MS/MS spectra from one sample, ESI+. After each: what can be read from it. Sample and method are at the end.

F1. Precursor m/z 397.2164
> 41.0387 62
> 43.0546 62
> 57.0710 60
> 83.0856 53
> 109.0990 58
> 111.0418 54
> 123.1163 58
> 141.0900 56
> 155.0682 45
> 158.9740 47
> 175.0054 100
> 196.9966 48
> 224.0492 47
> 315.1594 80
Small ions: 123.1163 C9H15+, 83.0856 C6H11+, 57.0710 C4H9+, 43.0546 C3H7+, 41.0387 C3H5+. It comes off at 11.9 min.

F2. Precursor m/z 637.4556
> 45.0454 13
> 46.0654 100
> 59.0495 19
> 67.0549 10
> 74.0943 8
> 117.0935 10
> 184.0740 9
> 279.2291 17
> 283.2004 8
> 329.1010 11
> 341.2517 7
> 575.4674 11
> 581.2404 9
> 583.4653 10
Small ions: 67.0549 C5H7+, 59.0495 C3H7O+, 46.0654 C2H8N+. It comes off at 11.9 min.

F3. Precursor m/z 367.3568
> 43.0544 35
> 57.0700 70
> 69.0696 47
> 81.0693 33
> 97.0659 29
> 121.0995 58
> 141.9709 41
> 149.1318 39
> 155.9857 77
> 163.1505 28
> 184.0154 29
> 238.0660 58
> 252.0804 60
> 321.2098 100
Tentative composition C24H47O2+. Some main peaks are unassigned, so the spectrum may be mixed. It comes off at 11.9 min.

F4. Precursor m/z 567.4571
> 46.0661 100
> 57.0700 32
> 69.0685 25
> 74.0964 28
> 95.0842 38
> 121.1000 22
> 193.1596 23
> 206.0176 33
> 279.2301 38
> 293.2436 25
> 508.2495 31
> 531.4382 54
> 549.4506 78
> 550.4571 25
Small ions: 74.0964 C4H12N+, 57.0700 C4H9+, 46.0661 C2H8N+. It comes off at 12.0 min.

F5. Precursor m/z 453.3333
> 43.0548 5 C3H7+
> 55.0557 5
> 98.9734 5
> 187.0365 100 C9H8NaO3+
> 187.1198 6
> 188.0350 9
> 318.7931 16
> 319.7975 4
> 334.1838 4
> 339.2940 4
> 363.7865 13
> 401.3377 5
> 408.7882 10
> 453.3342 40 C28H46NaO3+ precursor
Likely formula C28H46O3 ([M+Na]+, ion C28H46NaO3+). This ion alone may not settle the call. It comes off at 12.0 min.

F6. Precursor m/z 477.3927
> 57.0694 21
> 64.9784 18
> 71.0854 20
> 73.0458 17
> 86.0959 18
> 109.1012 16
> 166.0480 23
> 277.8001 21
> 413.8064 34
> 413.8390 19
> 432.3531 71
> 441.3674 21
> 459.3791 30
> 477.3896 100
Neutral losses: H2O to 459.3791. Small ions: 109.1012 C8H13+, 86.0959 C5H12N+, 71.0854 C5H11+, 57.0694 C4H9+. It comes off at 12.0 min.

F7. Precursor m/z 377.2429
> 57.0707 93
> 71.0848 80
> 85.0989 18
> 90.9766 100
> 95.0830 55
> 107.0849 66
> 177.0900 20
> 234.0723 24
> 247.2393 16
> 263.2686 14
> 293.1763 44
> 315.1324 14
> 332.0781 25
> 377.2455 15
Small ions: 107.0849 C8H11+, 71.0848 C5H11+, 57.0707 C4H9+. It comes off at 12.0 min.

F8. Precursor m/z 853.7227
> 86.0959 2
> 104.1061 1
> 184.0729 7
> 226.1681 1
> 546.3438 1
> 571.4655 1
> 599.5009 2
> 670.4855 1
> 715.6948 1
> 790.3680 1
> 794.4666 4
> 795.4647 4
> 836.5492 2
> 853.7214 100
Small ions: 104.1061 C5H14NO+, 86.0959 C5H12N+. It comes off at 12.0 min.

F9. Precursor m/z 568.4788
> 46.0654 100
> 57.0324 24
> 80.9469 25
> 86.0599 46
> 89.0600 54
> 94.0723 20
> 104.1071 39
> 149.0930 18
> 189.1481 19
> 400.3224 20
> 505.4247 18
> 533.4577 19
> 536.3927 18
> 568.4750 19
Small ions: 104.1071 C5H14NO+, 89.0600 C4H9O2+, 86.0599 C4H8NO+, 57.0324 C3H5O+, 46.0654 C2H8N+. It comes off at 12.1 min.

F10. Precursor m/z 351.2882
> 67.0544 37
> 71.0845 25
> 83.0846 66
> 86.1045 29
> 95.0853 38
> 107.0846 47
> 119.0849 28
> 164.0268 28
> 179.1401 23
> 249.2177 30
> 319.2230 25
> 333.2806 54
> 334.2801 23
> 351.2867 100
Tentative composition C22H39O3+. It comes off at 12.1 min.

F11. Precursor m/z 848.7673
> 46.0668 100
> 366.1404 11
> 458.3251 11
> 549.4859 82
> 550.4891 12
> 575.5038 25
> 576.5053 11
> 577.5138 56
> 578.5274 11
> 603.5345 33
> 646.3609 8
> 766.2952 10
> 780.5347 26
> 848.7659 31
Tentative composition C53H102NO6+. A better scan would help confirm this. It comes off at 12.1 min.

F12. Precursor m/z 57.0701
> 41.0389 100 C3H5+
> 41.0655 3
Ion formula C4H9+; adduct and structure open. May be an in-source fragment. It comes off at 12.2 min.

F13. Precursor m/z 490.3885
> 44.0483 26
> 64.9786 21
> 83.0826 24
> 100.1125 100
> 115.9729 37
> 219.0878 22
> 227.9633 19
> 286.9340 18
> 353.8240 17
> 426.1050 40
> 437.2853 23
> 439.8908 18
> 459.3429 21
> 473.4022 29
Neutral losses: CH5N to 459.3429. Small ions: 100.1125 C6H14N+, 44.0483 C2H6N+. It comes off at 12.2 min.

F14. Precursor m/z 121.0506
> 51.0232 1
> 52.0170 2
> 55.0531 1
> 65.0391 4
> 67.0292 13 C3H3N2+
> 77.0382 4
> 92.9010 1
> 93.0674 1
> 94.0404 50 C4H4N3+
> 121.0509 100 C5H5N4+ precursor
Tentatively Purine, c1ncc2nc[nH]c2n1 or a related isomer (C5H4N4, [M+H]+). It comes off at 12.2 min.
Possible structures for C5H4N4 [M+H]+ (probability): Purine, c1ncc2nc[nH]c2n1: 42% | not listed: 58%

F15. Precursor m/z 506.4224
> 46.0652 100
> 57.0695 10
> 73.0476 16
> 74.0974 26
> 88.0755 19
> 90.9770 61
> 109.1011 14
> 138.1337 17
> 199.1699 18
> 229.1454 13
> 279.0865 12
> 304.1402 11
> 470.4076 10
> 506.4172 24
Small ions: 109.1011 C8H13+, 88.0755 C4H10NO+, 74.0974 C4H12N+, 57.0695 C4H9+, 46.0652 C2H8N+. It comes off at 12.3 min.

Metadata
Species: Homo sapiens
Instrument: 6545 Q-TOF LC/MS
Method: reversed-phase LC
Dose: 5 uL injection
Project: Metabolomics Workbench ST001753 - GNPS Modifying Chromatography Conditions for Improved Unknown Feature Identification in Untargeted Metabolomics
Keywords: GNPS
MassIVE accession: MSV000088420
